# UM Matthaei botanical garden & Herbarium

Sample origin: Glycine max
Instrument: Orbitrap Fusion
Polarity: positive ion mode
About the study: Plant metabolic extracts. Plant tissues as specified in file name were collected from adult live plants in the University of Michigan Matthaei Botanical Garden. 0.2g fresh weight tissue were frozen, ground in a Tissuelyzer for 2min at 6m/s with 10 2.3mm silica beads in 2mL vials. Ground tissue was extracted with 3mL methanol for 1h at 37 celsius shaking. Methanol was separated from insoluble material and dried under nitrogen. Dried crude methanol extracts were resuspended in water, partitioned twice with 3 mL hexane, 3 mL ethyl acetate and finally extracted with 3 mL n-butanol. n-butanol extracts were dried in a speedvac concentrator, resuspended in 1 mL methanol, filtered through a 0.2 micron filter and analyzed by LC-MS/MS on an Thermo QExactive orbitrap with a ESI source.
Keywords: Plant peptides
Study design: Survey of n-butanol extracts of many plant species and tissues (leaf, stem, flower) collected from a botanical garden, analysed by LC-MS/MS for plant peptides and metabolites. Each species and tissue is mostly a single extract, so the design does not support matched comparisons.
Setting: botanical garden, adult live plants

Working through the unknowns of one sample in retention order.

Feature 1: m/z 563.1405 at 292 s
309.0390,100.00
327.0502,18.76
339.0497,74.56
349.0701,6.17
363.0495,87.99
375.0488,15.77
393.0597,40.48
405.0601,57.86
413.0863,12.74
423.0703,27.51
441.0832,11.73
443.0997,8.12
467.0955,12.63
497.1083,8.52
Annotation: Best ion formula, uncertain: C26H27O14+. Estimated probability 0.51.
Peaks: 309.0390 C17H9O6+; 327.0502 C17H11O7+; 339.0497 C18H11O7+; 349.0701 C20H13O6+; 413.0863 C21H17O9+; 441.0832 C22H17O10+; 443.0997 C22H19O10+; 467.0955 C24H19O10+ (C2H8O4 lost); 497.1083 C25H21O11+ (CH6O3 lost)

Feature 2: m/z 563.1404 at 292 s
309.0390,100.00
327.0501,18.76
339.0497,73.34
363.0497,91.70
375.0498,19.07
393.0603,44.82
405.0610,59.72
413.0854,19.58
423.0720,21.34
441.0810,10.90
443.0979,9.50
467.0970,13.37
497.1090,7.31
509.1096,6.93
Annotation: Best ion formula, uncertain: C26H27O14+. Much of the strong signal is not assigned to this ion.

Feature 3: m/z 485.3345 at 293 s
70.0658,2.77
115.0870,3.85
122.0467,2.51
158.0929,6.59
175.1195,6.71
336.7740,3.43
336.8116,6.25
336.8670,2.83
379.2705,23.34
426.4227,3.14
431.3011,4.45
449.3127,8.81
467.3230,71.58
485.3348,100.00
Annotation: Likely formula C24H44N4O6 ([M+H]+, ion C24H45N4O6+). Estimated probability 0.72.
Peaks: 115.0870 C5H11N2O+; 158.0929 C6H12N3O2+; 175.1195 C6H15N4O2+; 379.2705 C20H35N4O3+; 431.3011 C24H39N4O3+ (3 H2O lost); 449.3127 C24H41N4O4+ (2 H2O lost); 467.3230 C24H43N4O5+ (H2O lost); 485.3348 C24H45N4O6+ precursor

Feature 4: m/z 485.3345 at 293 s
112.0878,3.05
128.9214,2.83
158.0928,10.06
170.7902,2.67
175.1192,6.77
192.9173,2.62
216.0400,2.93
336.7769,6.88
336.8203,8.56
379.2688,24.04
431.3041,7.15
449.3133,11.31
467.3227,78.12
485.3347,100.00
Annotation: Likely formula C24H44N4O6 ([M+H]+, ion C24H45N4O6+). Estimated probability 0.71.
Peaks: 158.0928 C6H12N3O2+; 175.1192 C6H15N4O2+; 431.3041 C24H39N4O3+ (3 H2O lost); 449.3133 C24H41N4O4+ (2 H2O lost); 467.3227 C24H43N4O5+ (H2O lost); 485.3347 C24H45N4O6+ precursor

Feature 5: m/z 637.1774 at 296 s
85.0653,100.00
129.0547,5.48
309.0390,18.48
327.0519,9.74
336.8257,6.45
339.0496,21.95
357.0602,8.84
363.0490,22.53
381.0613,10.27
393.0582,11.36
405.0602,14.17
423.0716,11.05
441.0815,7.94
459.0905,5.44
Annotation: Likely formula C29H32O16 ([M+H]+, ion C29H33O16+). Likely class: Flavonoids. This scan alone may not settle the call. Estimated probability 0.87.
Peaks: 85.0653 C5H9O+; 129.0547 C6H9O3+; 309.0390 C17H9O6+; 327.0519 C17H11O7+; 339.0496 C18H11O7+; 357.0602 C18H13O8+; 381.0613 C20H13O8+; 441.0815 C22H17O10+; 459.0905 C22H19O11+

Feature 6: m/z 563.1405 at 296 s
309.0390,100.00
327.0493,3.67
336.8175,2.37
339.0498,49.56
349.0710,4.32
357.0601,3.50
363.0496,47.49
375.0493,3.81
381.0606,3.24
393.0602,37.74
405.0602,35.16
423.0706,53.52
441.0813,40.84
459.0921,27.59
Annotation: Best ion formula, uncertain: C26H27O14+. Estimated probability 0.51.
Peaks: 309.0390 C17H9O6+; 339.0498 C18H11O7+; 349.0710 C20H13O6+; 441.0813 C22H17O10+; 459.0921 C22H19O11+

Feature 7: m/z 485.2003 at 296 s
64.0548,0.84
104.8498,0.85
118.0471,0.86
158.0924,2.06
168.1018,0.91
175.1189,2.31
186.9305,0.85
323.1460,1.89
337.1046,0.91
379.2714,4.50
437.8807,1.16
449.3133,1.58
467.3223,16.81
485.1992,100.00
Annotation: Best ion formula, uncertain: C23H33O11+. This scan alone may not settle the call.

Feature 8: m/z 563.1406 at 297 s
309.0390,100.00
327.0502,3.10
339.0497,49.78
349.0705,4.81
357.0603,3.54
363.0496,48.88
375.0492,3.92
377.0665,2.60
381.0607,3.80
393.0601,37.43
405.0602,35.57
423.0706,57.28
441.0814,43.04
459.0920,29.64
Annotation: Best ion formula, uncertain: C26H27O14+. Estimated probability 0.51.
Peaks: 309.0390 C17H9O6+; 339.0497 C18H11O7+; 349.0705 C20H13O6+; 441.0814 C22H17O10+; 459.0920 C22H19O11+

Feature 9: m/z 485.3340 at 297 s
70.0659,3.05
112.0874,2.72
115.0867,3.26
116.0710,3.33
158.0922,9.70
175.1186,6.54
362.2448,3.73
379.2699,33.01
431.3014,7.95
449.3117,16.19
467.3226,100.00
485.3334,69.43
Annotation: Likely formula C24H44N4O6 ([M+H]+, ion C24H45N4O6+). Estimated probability 0.73.
Peaks: 158.0922 C6H12N3O2+; 175.1186 C6H15N4O2+; 379.2699 C20H35N4O3+; 431.3014 C24H39N4O3+ (3 H2O lost); 449.3117 C24H41N4O4+ (2 H2O lost); 467.3226 C24H43N4O5+ (H2O lost); 485.3334 C24H45N4O6+ precursor

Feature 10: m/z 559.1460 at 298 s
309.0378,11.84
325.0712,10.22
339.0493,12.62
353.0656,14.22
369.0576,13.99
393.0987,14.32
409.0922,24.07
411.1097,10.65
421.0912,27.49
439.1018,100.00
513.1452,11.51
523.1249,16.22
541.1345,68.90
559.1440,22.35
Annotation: Best ion formula, uncertain: C27H27O13+. Estimated probability 0.81.
Peaks: 325.0712 C18H13O6+; 339.0493 C18H11O7+; 353.0656 C19H13O7+; 393.0987 C22H17O7+; 409.0922 C22H17O8+; 411.1097 C22H19O8+; 421.0912 C23H17O8+; 439.1018 C23H19O9+; 523.1249 C27H23O11+ (2 H2O lost); 541.1345 C27H25O12+ (H2O lost); 559.1440 C27H27O13+ precursor

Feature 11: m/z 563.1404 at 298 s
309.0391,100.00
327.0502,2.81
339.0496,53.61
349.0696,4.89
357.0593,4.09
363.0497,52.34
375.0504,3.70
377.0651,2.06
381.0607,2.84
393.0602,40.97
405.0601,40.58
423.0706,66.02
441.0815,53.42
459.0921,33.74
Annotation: Best ion formula, uncertain: C26H27O14+. Estimated probability 0.51.
Peaks: 309.0391 C17H9O6+; 339.0496 C18H11O7+; 349.0696 C20H13O6+; 357.0593 C18H13O8+; 441.0815 C22H17O10+; 459.0921 C22H19O11+

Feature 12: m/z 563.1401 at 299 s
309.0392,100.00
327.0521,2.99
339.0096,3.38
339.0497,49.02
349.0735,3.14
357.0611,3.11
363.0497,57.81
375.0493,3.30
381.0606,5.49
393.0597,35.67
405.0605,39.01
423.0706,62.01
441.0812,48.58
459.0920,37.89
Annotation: Best ion formula, uncertain: C26H27O14+. Estimated probability 0.51.
Peaks: 309.0392 C17H9O6+; 339.0497 C18H11O7+; 381.0606 C20H13O8+; 441.0812 C22H17O10+; 459.0920 C22H19O11+

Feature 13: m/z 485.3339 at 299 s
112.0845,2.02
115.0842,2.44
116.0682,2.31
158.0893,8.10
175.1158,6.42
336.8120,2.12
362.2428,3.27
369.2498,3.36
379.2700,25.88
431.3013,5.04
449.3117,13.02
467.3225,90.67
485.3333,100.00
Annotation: Likely formula C24H44N4O6 ([M+H]+, ion C24H45N4O6+). Estimated probability 0.73.
Peaks: 379.2700 C20H35N4O3+; 431.3013 C24H39N4O3+ (3 H2O lost); 449.3117 C24H41N4O4+ (2 H2O lost); 467.3225 C24H43N4O5+ (H2O lost); 485.3333 C24H45N4O6+ precursor

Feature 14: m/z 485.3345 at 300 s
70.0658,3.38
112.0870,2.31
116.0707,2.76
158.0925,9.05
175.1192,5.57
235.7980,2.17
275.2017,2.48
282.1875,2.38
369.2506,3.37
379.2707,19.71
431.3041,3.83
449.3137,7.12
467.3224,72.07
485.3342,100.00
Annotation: Likely formula C24H44N4O6 ([M+H]+, ion C24H45N4O6+). Estimated probability 0.72.
Peaks: 70.0658 C4H8N+; 158.0925 C6H12N3O2+; 175.1192 C6H15N4O2+; 369.2506 C18H33N4O4+; 379.2707 C20H35N4O3+; 431.3041 C24H39N4O3+ (3 H2O lost); 449.3137 C24H41N4O4+ (2 H2O lost); 467.3224 C24H43N4O5+ (H2O lost); 485.3342 C24H45N4O6+ precursor

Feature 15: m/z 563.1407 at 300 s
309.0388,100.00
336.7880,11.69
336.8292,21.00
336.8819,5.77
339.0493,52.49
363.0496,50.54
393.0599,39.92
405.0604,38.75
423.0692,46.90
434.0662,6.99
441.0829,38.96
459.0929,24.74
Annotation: Best ion formula, uncertain: C26H27O14+. Estimated probability 0.51.
Peaks: 309.0388 C17H9O6+; 339.0493 C18H11O7+; 441.0829 C22H17O10+; 459.0929 C22H19O11+
